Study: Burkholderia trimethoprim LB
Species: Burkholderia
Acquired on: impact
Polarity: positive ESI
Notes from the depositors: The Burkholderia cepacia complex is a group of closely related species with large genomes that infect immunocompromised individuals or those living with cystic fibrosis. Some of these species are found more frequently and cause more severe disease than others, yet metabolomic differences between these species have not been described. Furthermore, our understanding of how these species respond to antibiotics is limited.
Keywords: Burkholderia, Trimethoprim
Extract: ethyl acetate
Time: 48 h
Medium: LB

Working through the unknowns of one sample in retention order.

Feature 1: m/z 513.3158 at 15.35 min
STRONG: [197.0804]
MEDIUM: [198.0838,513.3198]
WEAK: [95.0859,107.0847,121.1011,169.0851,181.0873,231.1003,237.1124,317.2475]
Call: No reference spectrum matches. No formula scored well. Fragments with one fitting formula: 121.1011 C9H13+, 95.0859 C7H11+.

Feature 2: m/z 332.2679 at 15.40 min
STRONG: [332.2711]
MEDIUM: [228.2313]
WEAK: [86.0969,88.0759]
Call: Likely formula C19H38ClNO ([M+H]+, ion C19H39ClNO+). A better scan would help confirm this.
Peak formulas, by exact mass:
- 86.0969 C5H12N+
- 88.0759 C4H10NO+
- 228.2313 C14H30NO+
- 332.2711 C19H39ClNO+ (precursor)

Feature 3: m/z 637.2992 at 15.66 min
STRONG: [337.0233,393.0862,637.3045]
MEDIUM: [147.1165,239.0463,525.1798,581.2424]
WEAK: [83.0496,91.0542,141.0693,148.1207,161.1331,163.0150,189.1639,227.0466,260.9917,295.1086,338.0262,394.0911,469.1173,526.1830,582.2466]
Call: Best ion formula, uncertain: C33H51O8P2+.
Peak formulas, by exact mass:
- 83.0496 C5H7O+
- 147.1165 C11H15+
- 163.0150 C5H8O4P+
- 189.1639 C14H21+
- 239.0463 C11H12O4P+
- 260.9917 C5H11O8P2+
- 295.1086 C15H20O4P+
- 337.0233 C11H15O8P2+
- 393.0862 C15H23O8P2+
- 469.1173 C21H27O8P2+
- 525.1798 C25H35O8P2+
- 581.2424 C29H43O8P2+ (C4H8 lost)
- 637.3045 C33H51O8P2+ (precursor)
Possible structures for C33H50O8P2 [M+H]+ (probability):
- CC(C)(C)c1ccc(OP2(=O)OCC3(CO2)COP(=O)(Oc2ccc(C(C)(C)C)cc2C(C)(C)C)OC3)c(C(C)(C)C)c1 47%
- none of these 53%

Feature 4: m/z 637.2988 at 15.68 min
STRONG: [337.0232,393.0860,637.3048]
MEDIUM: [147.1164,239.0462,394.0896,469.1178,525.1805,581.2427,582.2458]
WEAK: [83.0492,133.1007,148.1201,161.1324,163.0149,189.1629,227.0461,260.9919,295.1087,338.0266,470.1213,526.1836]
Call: Best ion formula, uncertain: C33H51O8P2+.
Peak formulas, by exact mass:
- 83.0492 C5H7O+
- 147.1164 C11H15+
- 163.0149 C5H8O4P+
- 239.0462 C11H12O4P+
- 295.1087 C15H20O4P+
- 337.0232 C11H15O8P2+
- 393.0860 C15H23O8P2+
- 469.1178 C21H27O8P2+
- 525.1805 C25H35O8P2+
- 581.2427 C29H43O8P2+ (C4H8 lost)
- 637.3048 C33H51O8P2+ (precursor)
Possible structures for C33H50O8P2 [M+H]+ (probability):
- CC(C)(C)c1ccc(OP2(=O)OCC3(CO2)COP(=O)(Oc2ccc(C(C)(C)C)cc2C(C)(C)C)OC3)c(C(C)(C)C)c1 47%
- none of these 53%

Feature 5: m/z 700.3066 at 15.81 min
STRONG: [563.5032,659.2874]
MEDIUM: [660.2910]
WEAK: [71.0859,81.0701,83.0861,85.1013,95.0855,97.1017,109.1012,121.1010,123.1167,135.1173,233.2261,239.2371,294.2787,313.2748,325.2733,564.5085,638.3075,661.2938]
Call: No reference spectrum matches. No formula scored well. Fragments with one fitting formula: 109.1012 C8H13+, 95.0855 C7H11+, 85.1013 C6H13+.

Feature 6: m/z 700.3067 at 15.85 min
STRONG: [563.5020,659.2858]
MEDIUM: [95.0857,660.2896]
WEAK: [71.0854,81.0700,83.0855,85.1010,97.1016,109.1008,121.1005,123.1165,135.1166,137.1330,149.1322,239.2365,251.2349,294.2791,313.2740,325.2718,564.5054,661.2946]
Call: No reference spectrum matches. No formula scored well. Fragments with one fitting formula: 135.1166 C10H15+, 121.1005 C9H13+, 109.1008 C8H13+, 97.1016 C7H13+, 95.0857 C7H11+, 85.1010 C6H13+, 83.0855 C6H11+, 81.0700 C6H9+.

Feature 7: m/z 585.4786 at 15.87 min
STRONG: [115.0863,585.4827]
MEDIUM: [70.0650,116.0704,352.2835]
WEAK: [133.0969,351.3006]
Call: Best ion formula, uncertain: C33H65N2O6+.
Peak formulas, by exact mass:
- 70.0650 C4H8N+
- 115.0863 C5H11N2O+
- 116.0704 C5H10NO2+
- 133.0969 C5H13N2O2+
- 351.3006 C21H39N2O2+
- 352.2835 C21H38NO3+
- 585.4827 C33H65N2O6+ (precursor)

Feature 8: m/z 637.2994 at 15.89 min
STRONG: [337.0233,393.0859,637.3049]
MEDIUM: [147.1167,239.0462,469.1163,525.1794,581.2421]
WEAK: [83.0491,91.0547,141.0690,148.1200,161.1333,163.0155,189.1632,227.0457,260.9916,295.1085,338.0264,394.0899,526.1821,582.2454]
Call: Likely formula C33H50O8P2 ([M+H]+, ion C33H51O8P2+).
Peak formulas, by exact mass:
- 83.0491 C5H7O+
- 147.1167 C11H15+
- 163.0155 C5H8O4P+
- 189.1632 C14H21+
- 239.0462 C11H12O4P+
- 260.9916 C5H11O8P2+
- 295.1085 C15H20O4P+
- 337.0233 C11H15O8P2+
- 393.0859 C15H23O8P2+
- 469.1163 C21H27O8P2+
- 525.1794 C25H35O8P2+
- 581.2421 C29H43O8P2+ (C4H8 lost)
- 637.3049 C33H51O8P2+ (precursor)
Possible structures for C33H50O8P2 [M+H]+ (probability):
- CC(C)(C)c1ccc(OP2(=O)OCC3(CO2)COP(=O)(Oc2ccc(C(C)(C)C)cc2C(C)(C)C)OC3)c(C(C)(C)C)c1 48%
- none of these 52%
